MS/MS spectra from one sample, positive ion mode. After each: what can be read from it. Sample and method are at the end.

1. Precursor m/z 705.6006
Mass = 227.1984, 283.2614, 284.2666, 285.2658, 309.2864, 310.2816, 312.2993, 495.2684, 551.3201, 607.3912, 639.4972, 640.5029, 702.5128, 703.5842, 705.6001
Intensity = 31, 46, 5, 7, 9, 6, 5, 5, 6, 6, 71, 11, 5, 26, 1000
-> Tentative composition C42H82NaO6+. This ion alone may not settle the call. tR 605 s.

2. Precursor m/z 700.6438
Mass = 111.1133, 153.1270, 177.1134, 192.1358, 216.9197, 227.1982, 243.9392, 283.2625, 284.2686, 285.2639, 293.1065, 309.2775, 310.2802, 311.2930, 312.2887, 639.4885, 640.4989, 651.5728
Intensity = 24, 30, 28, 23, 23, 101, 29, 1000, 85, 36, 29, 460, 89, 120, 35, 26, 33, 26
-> Tentative composition C42H86NO6+. A better scan would help confirm this. Estimated probability 0.80. tR 606 s.
Peak formulas, by exact mass: 227.1982 C14H27O2+; 283.2625 C18H35O2+; 309.2775 C20H37O2+; 311.2930 C20H39O2+

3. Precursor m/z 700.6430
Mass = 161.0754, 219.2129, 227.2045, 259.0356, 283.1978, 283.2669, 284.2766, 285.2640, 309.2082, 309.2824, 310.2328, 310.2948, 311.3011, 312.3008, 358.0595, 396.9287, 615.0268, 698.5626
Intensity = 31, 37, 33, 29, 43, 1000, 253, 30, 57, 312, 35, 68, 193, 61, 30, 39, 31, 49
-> Tentative composition C42H86NO6+. A better scan would help confirm this. Much of the strong signal is not assigned to this ion. tR 608 s.

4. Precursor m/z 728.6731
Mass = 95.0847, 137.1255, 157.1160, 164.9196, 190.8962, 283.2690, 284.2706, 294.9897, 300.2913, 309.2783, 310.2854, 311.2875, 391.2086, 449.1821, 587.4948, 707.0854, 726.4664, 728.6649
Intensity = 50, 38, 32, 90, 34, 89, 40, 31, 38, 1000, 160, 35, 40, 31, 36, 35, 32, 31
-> Tentative formulas, best first: C44H90NO6+ 0.28. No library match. tR 612 s.

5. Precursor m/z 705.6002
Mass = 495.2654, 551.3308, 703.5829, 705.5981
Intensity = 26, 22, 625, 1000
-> Tentative composition C42H82NaO6+. This ion alone may not settle the call. tR 613 s.

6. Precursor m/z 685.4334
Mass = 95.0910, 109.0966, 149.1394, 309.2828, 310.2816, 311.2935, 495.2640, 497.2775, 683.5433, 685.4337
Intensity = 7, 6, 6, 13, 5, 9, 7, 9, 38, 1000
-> The ion is C42H63NaO4P+. This ion alone may not settle the call. tR 615 s.

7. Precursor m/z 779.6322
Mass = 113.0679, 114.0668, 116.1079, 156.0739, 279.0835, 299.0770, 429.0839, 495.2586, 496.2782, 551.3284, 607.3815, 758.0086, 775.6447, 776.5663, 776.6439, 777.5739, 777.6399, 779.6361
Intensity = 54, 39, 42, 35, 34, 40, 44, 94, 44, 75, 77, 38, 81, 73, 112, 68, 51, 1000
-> Low-mass fragments fit 116.1079 C6H14NO+. No formula scored well. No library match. tR 615 s.

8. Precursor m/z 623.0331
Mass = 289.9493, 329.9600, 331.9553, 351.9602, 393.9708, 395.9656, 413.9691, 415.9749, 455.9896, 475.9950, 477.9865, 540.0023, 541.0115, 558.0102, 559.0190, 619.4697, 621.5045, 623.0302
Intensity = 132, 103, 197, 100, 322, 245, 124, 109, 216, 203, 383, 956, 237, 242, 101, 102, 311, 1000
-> Losses from the precursor: CH2O2 + H2O to 559.0190. No formula scored well. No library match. tR 616 s.

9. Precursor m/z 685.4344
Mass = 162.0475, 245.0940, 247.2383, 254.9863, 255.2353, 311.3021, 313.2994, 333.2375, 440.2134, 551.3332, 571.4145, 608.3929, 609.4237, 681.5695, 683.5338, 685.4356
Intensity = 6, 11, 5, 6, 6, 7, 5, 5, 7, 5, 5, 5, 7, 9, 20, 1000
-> The ion is C42H63NaO4P+. This ion alone may not settle the call. tR 617 s.

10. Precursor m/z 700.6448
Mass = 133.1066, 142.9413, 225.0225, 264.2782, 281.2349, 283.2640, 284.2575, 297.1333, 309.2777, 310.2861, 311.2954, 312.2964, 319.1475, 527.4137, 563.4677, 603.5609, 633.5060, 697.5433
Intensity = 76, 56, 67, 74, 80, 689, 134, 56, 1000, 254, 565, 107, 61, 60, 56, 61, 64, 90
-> Tentative composition C42H86NO6+. Estimated probability 0.58. tR 619 s.
Chance of each structure for C42H82O6 [M+NH4]+: 2-[2-(2-octadecanoyloxyethoxy)ethoxy]ethyl octadecanoate, CCCCCCCCCCCCCCCCCC(=O)OCCOCCOCCOC(=O)CCCCCCCCCCCCCCCCC: 14%; something else: 86%
Peak formulas, by exact mass: 283.2640 C18H35O2+; 284.2575 C17H34NO2+; 309.2777 C20H37O2+; 311.2954 C20H39O2+

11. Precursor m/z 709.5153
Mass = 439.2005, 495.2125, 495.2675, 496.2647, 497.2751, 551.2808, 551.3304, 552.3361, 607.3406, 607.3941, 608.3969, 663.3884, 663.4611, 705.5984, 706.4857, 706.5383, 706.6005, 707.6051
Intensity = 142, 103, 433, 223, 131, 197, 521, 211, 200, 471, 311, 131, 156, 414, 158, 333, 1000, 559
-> No formula scored well. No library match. tR 620 s.

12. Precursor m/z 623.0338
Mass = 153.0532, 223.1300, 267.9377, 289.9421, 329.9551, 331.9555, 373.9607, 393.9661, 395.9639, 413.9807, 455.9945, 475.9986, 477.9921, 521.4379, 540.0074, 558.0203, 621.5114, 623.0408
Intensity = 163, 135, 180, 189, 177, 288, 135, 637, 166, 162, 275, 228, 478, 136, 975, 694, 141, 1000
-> No formula scored well. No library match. tR 621 s.

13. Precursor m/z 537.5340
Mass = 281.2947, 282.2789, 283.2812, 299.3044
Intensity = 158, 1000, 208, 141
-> Tentatively N-[2-(hexadecanoylamino)ethyl]hexadecanamide, CCCCCCCCCCCCCCCC(=O)NCCNC(=O)CCCCCCCCCCCCCCC or a related isomer (C34H68N2O2, [M+H]+). Estimated probability 0.68. tR 624 s.
Chance of each structure for C34H68N2O2 [M+H]+: N-[2-(hexadecanoylamino)ethyl]hexadecanamide, CCCCCCCCCCCCCCCC(=O)NCCNC(=O)CCCCCCCCCCCCCCC: 68%; something else: 32%
Peak formulas, by exact mass: 281.2947 C18H37N2+; 282.2789 C18H36NO+; 299.3044 C18H39N2O+

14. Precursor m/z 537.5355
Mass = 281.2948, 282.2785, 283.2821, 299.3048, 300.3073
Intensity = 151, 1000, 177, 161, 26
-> Tentatively N-[2-(hexadecanoylamino)ethyl]hexadecanamide, CCCCCCCCCCCCCCCC(=O)NCCNC(=O)CCCCCCCCCCCCCCC or a related isomer (C34H68N2O2, [M+H]+). Likely class: Fatty Acyls. Estimated probability 0.68. tR 626 s.
Chance of each structure for C34H68N2O2 [M+H]+: N-[2-(hexadecanoylamino)ethyl]hexadecanamide, CCCCCCCCCCCCCCCC(=O)NCCNC(=O)CCCCCCCCCCCCCCC: 68%; something else: 32%
Peak formulas, by exact mass: 281.2948 C18H37N2+; 282.2785 C18H36NO+; 299.3048 C18H39N2O+

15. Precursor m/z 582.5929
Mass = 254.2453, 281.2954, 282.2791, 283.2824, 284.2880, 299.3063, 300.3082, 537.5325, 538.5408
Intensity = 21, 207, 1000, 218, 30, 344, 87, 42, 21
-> [M+NH4]+ of C36H72N2O2; probably N-[2-(hexadecanoylamino)ethyl]octadecanamide, CCCCCCCCCCCCCCCCCC(=O)NCCNC(=O)CCCCCCCCCCCCCCC or a near isomer. Estimated probability 0.71. tR 626 s.
Chance of each structure for C36H72N2O2 [M+NH4]+: N-[2-(hexadecanoylamino)ethyl]octadecanamide, CCCCCCCCCCCCCCCCCC(=O)NCCNC(=O)CCCCCCCCCCCCCCC: 71%; something else: 29%
Peak formulas, by exact mass: 281.2954 C18H37N2+; 282.2791 C18H36NO+; 299.3063 C18H39N2O+; 537.5325 C34H69N2O2+ (C2H7N lost)

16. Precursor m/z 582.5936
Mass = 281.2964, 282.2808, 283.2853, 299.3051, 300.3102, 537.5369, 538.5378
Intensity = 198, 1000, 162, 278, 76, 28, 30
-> [M+NH4]+ of C36H72N2O2; probably N-[2-(hexadecanoylamino)ethyl]octadecanamide, CCCCCCCCCCCCCCCCCC(=O)NCCNC(=O)CCCCCCCCCCCCCCC or a near isomer. Estimated probability 0.71. tR 627 s.
Chance of each structure for C36H72N2O2 [M+NH4]+: N-[2-(hexadecanoylamino)ethyl]octadecanamide, CCCCCCCCCCCCCCCCCC(=O)NCCNC(=O)CCCCCCCCCCCCCCC: 71%; something else: 29%
Peak formulas, by exact mass: 281.2964 C18H37N2+; 282.2808 C18H36NO+; 299.3051 C18H39N2O+

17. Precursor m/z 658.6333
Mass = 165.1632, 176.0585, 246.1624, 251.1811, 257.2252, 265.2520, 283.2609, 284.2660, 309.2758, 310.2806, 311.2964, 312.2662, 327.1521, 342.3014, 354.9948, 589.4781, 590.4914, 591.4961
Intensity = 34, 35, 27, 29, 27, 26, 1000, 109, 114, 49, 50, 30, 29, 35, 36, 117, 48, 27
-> Tentative formulas, best first: C40H84NO5+ 0.44. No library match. tR 630 s.

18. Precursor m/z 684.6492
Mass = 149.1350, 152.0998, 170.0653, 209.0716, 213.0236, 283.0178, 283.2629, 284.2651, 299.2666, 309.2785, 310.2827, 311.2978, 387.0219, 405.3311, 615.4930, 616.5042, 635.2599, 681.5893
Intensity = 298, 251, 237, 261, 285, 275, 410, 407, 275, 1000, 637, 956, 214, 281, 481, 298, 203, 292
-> Tentative composition C42H86NO5+. Much of the strong signal is not assigned to this ion. tR 633 s.

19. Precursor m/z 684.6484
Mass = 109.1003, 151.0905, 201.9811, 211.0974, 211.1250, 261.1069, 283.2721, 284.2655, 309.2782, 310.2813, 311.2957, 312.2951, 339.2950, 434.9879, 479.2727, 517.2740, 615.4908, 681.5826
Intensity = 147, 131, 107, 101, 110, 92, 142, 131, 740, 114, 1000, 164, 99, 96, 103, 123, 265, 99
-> Tentative composition C42H86NO5+. tR 634 s.
Peak formulas, by exact mass: 109.1003 C8H13+; 309.2782 C20H37O2+; 311.2957 C20H39O2+

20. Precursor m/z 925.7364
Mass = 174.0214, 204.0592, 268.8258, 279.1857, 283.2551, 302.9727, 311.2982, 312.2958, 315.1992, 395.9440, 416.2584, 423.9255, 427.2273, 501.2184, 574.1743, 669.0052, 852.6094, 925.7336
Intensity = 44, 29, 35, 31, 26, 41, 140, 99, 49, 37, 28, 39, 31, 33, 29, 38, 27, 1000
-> Tentative composition C53H102N2O8P+. tR 644 s.

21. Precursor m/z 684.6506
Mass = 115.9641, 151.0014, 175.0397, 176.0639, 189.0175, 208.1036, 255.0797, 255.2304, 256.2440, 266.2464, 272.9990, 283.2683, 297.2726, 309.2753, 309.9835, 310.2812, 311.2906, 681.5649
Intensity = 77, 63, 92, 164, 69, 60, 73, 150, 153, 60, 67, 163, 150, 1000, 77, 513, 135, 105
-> Tentative composition C42H86NO5+. Much of the strong signal is not assigned to this ion. tR 650 s.

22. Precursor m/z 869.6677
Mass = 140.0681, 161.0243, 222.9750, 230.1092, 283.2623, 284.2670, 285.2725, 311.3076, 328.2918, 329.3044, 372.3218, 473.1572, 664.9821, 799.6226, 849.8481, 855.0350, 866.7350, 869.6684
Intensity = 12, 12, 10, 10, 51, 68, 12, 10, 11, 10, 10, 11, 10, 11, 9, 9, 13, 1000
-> Tentative composition C55H90NaO6+. This ion alone may not settle the call. tR 668 s.

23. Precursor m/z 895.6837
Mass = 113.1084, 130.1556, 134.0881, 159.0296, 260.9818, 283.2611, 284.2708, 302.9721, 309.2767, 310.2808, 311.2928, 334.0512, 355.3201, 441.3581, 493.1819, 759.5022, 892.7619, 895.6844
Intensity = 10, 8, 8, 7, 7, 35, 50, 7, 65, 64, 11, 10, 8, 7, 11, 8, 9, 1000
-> Tentative composition C50H96NaO11+. This ion alone may not settle the call. Estimated probability 0.69. tR 671 s.
Peak formulas, by exact mass: 159.0296 C6H7O5+; 283.2611 C18H35O2+; 311.2928 C20H39O2+; 355.3201 C22H43O3+; 441.3581 C26H49O5+; 895.6844 precursor

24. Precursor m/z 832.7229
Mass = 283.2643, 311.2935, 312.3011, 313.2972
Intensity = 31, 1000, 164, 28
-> Tentatively CCCCCCCCCCCCCCCCCC(=O)OCCOCCOCCOCCOCCOCCOC(=O)CCCCCCCCCCCCCCCCC or a related isomer (C48H94O9, [M+NH4]+). Estimated probability 0.51. tR 671 s.
Chance of each structure for C48H94O9 [M+NH4]+: CCCCCCCCCCCCCCCCCC(=O)OCCOCCOCCOCCOCCOCCOC(=O)CCCCCCCCCCCCCCCCC: 51%; something else: 49%
Peak formulas, by exact mass: 311.2935 C20H39O2+

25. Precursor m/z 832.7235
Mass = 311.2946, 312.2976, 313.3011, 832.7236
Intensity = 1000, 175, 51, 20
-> Tentatively CCCCCCCCCCCCCCCCCC(=O)OCCOCCOCCOCCOCCOCCOC(=O)CCCCCCCCCCCCCCCCC or a related isomer (C48H94O9, [M+NH4]+). Estimated probability 0.51. tR 672 s.
Chance of each structure for C48H94O9 [M+NH4]+: CCCCCCCCCCCCCCCCCC(=O)OCCOCCOCCOCCOCCOCCOC(=O)CCCCCCCCCCCCCCCCC: 51%; something else: 49%
Peak formulas, by exact mass: 311.2946 C20H39O2+; 832.7236 precursor

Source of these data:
Source: Actinomycetes
Project: T ISH SEVEN STRAIN MODELLING
